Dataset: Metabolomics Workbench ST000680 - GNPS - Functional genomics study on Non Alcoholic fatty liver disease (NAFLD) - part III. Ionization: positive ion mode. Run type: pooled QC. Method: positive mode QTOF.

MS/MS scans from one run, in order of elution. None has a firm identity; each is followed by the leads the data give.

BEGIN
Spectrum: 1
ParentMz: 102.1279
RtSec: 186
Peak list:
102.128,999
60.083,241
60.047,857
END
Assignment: Ion formula probably C6H16N+. A better scan would help confirm this.

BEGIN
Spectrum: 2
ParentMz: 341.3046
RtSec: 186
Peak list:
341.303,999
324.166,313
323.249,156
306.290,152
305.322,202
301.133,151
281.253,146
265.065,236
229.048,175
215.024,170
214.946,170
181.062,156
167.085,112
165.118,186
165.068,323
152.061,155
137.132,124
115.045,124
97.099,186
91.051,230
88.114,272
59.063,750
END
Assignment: Ion formula probably C21H41O3+. A better scan would help confirm this.

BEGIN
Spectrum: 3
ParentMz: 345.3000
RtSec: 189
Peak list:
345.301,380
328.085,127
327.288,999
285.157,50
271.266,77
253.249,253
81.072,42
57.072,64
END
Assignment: Ion C20H41O4+, likely [M+H]+ of C20H40O4; structure open. A better scan would help confirm this.
Assigned peaks: 345.301: precursor; 327.288: C20H39O3+ (loss of H2O)

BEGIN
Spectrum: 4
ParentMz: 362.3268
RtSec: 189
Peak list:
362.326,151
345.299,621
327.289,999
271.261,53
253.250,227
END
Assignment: Likely the lipid MG 17:0 (C20H40O4, [M+NH4]+).
Assigned peaks: 362.326: precursor; 345.299: C20H41O4+ (loss of NH3); 327.289: C20H39O3+ (loss of H2O + NH3)

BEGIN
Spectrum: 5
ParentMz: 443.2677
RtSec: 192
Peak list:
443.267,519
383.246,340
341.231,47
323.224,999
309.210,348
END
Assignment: Formula candidates: C21H39N4O4S+ (score 0.11, explains 96%). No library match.

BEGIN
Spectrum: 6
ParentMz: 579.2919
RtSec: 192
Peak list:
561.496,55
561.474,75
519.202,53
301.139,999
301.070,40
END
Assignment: Composition C32H44NaO8+; not identified further. A better scan would help confirm this.
Assigned peaks: 301.139: C16H22NaO4+

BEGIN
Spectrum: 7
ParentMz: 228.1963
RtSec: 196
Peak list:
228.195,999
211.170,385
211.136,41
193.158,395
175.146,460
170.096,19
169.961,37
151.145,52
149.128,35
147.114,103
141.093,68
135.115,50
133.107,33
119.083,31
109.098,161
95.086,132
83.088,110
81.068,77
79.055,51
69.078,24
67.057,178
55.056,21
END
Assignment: Ion formula probably C13H26NO2+. A better scan would help confirm this.

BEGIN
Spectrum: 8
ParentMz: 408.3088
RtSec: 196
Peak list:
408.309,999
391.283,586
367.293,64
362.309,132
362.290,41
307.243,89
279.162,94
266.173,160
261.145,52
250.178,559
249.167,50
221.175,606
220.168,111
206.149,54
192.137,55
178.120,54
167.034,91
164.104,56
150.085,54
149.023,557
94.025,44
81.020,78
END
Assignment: Ion C24H42NO4+, likely [M+NH4]+ of C24H38O4; structure open. Class: Benzene and substituted derivatives.
Chance of each structure for C24H38O4 [M+NH4]+: Bis(2-ethylhexyl) terephthalate, CCCCC(CC)COC(=O)c1ccc(C(=O)OCC(CC)CCCC)cc1 (0.30); bis(2-ethylhexyl) benzene-1,3-dicarboxylate, CCCCC(CC)COC(=O)c1cccc(C(=O)OCC(CC)CCCC)c1 (0.09); dioctyl benzene-1,4-dicarboxylate, CCCCCCCCOC(=O)c1ccc(C(=O)OCCCCCCCC)cc1 (0.06); bis(6-methylheptyl) benzene-1,3-dicarboxylate, CC(C)CCCCCOC(=O)c1cccc(C(=O)OCCCCCC(C)C)c1 (0.04); dioctyl benzene-1,3-dicarboxylate, CCCCCCCCOC(=O)c1cccc(C(=O)OCCCCCCCC)c1 (0.04); none of these (0.47)
Assigned peaks: 408.309: precursor; 391.283: C24H39O4+ (loss of NH3); 307.243: C23H31+ (loss of CH11NO4); 221.175: C11H25O4+ (loss of C13H17N); 220.168: C14H22NO+ (loss of C10H20O3); 192.137: C12H18NO+; 167.034: C8H7O4+; 149.023: C8H5O3+

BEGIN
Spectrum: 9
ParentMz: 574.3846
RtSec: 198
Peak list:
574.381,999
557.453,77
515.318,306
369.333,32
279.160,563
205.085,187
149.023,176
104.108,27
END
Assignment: Ion C28H58NNaO7P+, likely [M+Na]+ of C28H58NO7P; structure open.
Assigned peaks: 574.381: precursor; 279.160: C16H23O4+; 205.085: C12H13O3+; 149.023: C8H5O3+; 104.108: C5H14NO+

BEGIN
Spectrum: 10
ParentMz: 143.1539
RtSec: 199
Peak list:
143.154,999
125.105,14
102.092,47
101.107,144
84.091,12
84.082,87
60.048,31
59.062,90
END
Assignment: Ion formula probably C8H19N2+. This ion alone may not settle the call.

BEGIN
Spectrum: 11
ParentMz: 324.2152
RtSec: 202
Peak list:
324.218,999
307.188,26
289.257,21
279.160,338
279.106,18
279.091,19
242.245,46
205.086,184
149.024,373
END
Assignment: Formula candidates: C18H30NO4+ (score 0.54, explains 35%). Assuming C18H30NO4+: peaks explained: 279.160 C16H23O4+, 149.024 C8H5O3+. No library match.

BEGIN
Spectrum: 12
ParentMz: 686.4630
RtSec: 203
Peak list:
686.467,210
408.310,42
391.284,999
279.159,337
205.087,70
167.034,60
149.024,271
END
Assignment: Ion formula probably C40H64NO8+. This ion alone may not settle the call.
Assigned peaks: 686.467: precursor; 408.310: C24H42NO4+; 391.284: C24H39O4+; 279.159: C16H23O4+; 167.034: C8H7O4+; 149.024: C8H5O3+

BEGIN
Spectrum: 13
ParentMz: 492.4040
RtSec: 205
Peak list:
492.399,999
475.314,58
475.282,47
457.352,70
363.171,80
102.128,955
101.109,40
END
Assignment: Low-mass fragments fit 102.128 C6H16N+. Formula candidates: C30H54NO4+ (score 0.18, explains 29%). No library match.

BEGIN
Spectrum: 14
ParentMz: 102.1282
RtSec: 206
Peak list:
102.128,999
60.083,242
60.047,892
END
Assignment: Ion formula probably C6H16N+.

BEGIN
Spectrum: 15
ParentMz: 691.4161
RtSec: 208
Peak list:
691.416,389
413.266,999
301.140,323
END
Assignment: Ion formula probably C40H60NaO8+.
Assigned peaks: 691.416: precursor; 301.140: C16H22NaO4+

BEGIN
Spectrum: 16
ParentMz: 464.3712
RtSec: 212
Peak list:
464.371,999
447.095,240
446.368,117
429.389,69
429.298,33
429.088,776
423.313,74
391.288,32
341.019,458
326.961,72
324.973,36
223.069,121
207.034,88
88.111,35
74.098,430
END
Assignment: Reads as siloxane background ion.

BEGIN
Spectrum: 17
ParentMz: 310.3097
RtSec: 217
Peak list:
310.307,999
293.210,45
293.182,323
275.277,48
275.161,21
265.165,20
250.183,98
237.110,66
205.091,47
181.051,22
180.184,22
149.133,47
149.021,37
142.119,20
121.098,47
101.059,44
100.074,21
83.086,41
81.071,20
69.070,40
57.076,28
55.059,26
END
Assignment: Low-mass fragments fit 83.086 C6H11+, 69.070 C5H9+. Formula: undetermined. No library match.

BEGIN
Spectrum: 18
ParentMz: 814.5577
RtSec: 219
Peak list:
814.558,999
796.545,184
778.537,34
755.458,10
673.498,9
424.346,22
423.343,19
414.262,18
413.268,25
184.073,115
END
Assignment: Ion formula probably C44H81NO10P+.
Assigned peaks: 814.558: precursor; 796.545: C44H79NO9P+ (loss of H2O); 778.537: C44H77NO8P+ (loss of 2 H2O); 184.073: C5H15NO4P+

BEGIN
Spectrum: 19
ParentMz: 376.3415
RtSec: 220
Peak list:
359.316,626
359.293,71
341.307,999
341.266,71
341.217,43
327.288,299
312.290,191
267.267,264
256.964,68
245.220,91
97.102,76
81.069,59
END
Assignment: Composition C21H46NO4+; not identified further. This ion alone may not settle the call.
Assigned peaks: 359.316: C21H43O4+ (loss of NH3); 327.288: C20H39O3+ (loss of CH7NO); 312.290: C19H38NO2+ (loss of C2H8O2); 267.267: C18H35O+ (loss of C3H11NO3)

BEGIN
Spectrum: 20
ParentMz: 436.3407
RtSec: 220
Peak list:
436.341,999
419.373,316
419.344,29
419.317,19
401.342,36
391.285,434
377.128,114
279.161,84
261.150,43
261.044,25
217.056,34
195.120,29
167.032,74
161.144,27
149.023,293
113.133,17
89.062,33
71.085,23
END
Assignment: Mass differences fit C2H7N to 391.285. Low-mass fragments fit 71.085 C5H11+. Formula: undetermined. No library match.

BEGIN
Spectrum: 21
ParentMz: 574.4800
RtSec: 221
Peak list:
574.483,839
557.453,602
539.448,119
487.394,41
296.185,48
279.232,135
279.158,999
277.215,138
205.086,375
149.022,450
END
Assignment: Ion formula probably C36H64NO4+.
Assigned peaks: 574.483: precursor; 557.453: C36H61O4+ (loss of NH3); 539.448: C36H59O3+ (loss of H2O + NH3); 296.185: C16H26NO4+; 279.232: C18H31O2+; 279.158: C16H23O4+; 277.215: C18H29O2+; 205.086: C12H13O3+; 149.022: C8H5O3+

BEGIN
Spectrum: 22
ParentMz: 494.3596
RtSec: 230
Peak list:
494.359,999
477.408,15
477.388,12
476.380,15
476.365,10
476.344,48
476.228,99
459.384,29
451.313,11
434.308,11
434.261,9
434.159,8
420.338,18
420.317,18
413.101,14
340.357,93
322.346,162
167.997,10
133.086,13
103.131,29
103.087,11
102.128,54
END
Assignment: Likely the lipid LPE O-20:1 (C25H52NO6P, [M+H]+).
Assigned peaks: 494.359: precursor; 340.357: C22H46NO+ (loss of C3H7O5P); 322.346: C22H44N+ (loss of C3H9O6P); 102.128: C6H16N+
